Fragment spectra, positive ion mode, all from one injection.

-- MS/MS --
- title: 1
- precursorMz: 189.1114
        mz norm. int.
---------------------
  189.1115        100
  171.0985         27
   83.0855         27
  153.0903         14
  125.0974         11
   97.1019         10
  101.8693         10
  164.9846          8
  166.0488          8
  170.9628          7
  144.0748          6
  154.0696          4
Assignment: The ion is C9H17O4+. Elutes at 2.9 min.

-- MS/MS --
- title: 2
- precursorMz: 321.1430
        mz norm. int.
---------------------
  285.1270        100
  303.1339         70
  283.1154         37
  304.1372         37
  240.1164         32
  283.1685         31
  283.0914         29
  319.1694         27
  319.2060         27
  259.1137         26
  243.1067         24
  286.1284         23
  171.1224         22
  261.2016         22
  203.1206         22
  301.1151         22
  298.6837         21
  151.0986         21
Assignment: Best ion formula, uncertain: C16H21N2O5+. Much of the strong signal is not assigned to this ion. Elutes at 2.9 min.

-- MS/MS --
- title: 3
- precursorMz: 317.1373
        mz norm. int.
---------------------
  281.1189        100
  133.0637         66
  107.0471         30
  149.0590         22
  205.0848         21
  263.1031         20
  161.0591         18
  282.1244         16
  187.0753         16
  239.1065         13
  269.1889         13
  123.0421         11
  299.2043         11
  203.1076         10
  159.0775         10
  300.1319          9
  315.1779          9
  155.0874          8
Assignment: C18H21O5+; most likely C18H20O5 as [M+H]+. No structure assigned. Elutes at 2.9 min.

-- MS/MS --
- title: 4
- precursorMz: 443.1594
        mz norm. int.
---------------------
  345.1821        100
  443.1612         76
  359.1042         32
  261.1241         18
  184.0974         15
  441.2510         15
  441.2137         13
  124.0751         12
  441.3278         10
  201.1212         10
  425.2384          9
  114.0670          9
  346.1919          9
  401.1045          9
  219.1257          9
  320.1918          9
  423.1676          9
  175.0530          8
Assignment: Mass differences fit H3PO4 to 345.1821. Elutes at 2.9 min.

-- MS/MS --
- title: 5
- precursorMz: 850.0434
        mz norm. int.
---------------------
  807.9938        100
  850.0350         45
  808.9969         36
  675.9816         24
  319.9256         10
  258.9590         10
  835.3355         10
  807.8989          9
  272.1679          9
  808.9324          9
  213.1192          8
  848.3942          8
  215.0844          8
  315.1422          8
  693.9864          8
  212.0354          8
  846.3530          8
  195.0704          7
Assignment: Mass differences fit C3H6 to 807.9938. Elutes at 2.9 min.

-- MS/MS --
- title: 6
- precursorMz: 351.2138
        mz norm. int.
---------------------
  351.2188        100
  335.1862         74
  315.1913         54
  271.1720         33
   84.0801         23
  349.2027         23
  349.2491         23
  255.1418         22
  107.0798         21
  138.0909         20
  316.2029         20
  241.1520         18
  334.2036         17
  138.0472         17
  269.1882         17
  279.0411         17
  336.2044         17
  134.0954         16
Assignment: Mass differences fit 2 H2O to 315.1913. Fragments with one fitting formula: 134.0954 C9H12N+, 107.0798 C3H11N2O2+, 84.0801 C5H10N+. Possible markers: 84.0801 (lysine or pipecolate immonium). Elutes at 2.9 min.

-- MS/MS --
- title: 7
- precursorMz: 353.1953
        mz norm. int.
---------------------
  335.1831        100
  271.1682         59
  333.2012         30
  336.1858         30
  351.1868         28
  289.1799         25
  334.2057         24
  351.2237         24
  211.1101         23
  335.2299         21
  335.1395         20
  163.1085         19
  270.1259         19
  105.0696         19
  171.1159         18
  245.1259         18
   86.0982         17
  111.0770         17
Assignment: Mass differences fit H2O to 335.1831, CH2O2 + H2O to 289.1799. Fragments with one fitting formula: 171.1159 C13H15+, 105.0696 C8H9+. Elutes at 2.9 min.

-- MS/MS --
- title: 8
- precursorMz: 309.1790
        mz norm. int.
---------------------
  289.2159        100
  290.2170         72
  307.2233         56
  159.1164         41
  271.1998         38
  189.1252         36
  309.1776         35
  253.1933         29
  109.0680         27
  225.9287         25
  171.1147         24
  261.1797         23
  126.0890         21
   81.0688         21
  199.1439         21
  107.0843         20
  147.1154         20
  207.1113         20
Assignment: Fragments with one fitting formula: 159.1164 C12H15+, 147.1154 C11H15+, 107.0843 C8H11+, 81.0688 C6H9+. Elutes at 2.9 min.

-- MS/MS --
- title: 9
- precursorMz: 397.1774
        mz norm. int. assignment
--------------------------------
  234.1479        100 C14H20NO2+
  283.0555         12
  235.1507         11
  192.1370          9 C12H18NO+
  216.1369          9 C14H18NO+
  397.1795          7 precursor
  377.2816          6
  148.0768          5
  176.1074          4
  395.2249          3
  192.0981          3
Assignment: Best ion formula, uncertain: C19H29N2O5S+. Likely class: Carboxylic acids and derivatives. Confidence 0.81. Elutes at 3.0 min.

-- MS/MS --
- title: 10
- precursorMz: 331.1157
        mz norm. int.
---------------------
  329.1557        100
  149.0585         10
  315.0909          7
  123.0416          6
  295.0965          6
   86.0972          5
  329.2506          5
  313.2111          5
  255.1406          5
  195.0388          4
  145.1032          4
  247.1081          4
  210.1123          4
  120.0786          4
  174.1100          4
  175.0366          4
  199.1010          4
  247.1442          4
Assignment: The ion is C18H19O6+. This scan alone may not settle the call. Much of the strong signal is not assigned to this ion. Elutes at 3.0 min.

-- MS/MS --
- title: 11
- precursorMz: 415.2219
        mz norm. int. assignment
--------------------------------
  415.2213        100 precursor
  250.1415         34 C14H20NO3+
  237.1582         32 C13H21N2O2+
  220.1343         29
  267.1701         28 C14H23N2O3+
  137.0594         26  C8H9O2+
  413.2498         24
  413.2998         14
  268.1714          8
  397.2123          8 C23H29N2O4+ (H2O lost)
  395.2871          7
  130.0618          7
  399.2189          7
  413.1698          7
  189.0631          6
  221.1334          6
  177.0773          6 C10H11NO2+•
  413.2056          6
Assignment: C23H31N2O5+; most likely C23H30N2O5 as [M+H]+. No structure assigned. Confidence 0.77. Elutes at 3.0 min.

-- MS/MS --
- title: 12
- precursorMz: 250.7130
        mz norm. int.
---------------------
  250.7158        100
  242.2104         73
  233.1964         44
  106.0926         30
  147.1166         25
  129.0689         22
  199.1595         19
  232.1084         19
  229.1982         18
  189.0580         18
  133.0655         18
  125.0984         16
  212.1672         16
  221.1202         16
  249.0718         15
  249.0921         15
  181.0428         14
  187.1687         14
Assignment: Unassigned. Elutes at 3.0 min.

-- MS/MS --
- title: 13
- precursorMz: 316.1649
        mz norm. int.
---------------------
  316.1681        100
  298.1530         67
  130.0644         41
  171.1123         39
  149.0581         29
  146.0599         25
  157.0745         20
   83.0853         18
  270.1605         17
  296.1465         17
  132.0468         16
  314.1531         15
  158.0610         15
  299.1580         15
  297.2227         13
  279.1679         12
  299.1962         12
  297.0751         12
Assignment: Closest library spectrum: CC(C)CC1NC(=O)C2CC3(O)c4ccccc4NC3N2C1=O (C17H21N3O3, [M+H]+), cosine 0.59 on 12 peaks; too weak to name it. Ranked ion formulas (unconfirmed): C17H22N3O3+ (score 0.89, explains 49%). The first would be C17H21N3O3 as [M+H]+. Under C17H22N3O3+: fragment formulas: 298.1530 C17H20N3O2+, 171.1123 C8H15N2O2+, 157.0745 C10H9N2+, 149.0581 C9H9O2+, 146.0599 C9H8NO+, 130.0644 C9H8N+, 83.0853 C6H11+. Mass differences fit H2O to 298.1530. Elutes at 3.0 min.

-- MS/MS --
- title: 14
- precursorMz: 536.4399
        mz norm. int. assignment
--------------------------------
  536.4414        100 precursor
  448.3416         31 C27H46NO4+ (C4H12N2 lost)
  519.4100         12 C31H55N2O4+ (NH3 lost)
  449.3441         10
  534.2759          9
  520.4177          5 C31H56N2O4+•
  465.3695          3
  412.3163          2 C22H42N3O4+
  430.3343          2
  488.2646          2
  533.2945          1
  450.3542          1
  253.1524          1
  302.0418          1
  286.1511          1
  451.2469          1
  466.3651          1
  120.0835          1
Assignment: C31H58N3O4+; most likely C31H57N3O4 as [M+H]+. No structure assigned. Confidence 0.84. Elutes at 3.0 min.
Possible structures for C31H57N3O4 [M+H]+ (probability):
- CC(CCC(=O)NCCCNCCCCN)C1CCC2C3C(O)C(O)C4CC(O)CCC4(C)C3CCC12C (in silico) (13%)
- Spermidine-CA, CC(CCC(=O)NCCCNCCCCN)C1CCC2C3C(O)CC4CC(O)CCC4(C)C3CC(O)C12C (in silico) (3%)
- something else (84%)

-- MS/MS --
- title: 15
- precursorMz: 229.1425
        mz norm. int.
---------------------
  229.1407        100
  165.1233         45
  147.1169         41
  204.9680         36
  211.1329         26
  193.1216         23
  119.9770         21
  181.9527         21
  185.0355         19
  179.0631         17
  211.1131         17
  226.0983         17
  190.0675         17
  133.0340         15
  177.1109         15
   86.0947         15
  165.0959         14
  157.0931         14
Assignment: Mass differences fit 2 H2O to 193.1216. Elutes at 3.0 min.

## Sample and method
Species: Mus musculus
Mass spectrometer: Bruker impact HD (Q-TOF)
Preparation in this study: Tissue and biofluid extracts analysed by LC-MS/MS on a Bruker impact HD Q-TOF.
Treatment: poly(I:C) (maternal immune stimulation)
Material: feces
Time: embryonic day 17.5
Project: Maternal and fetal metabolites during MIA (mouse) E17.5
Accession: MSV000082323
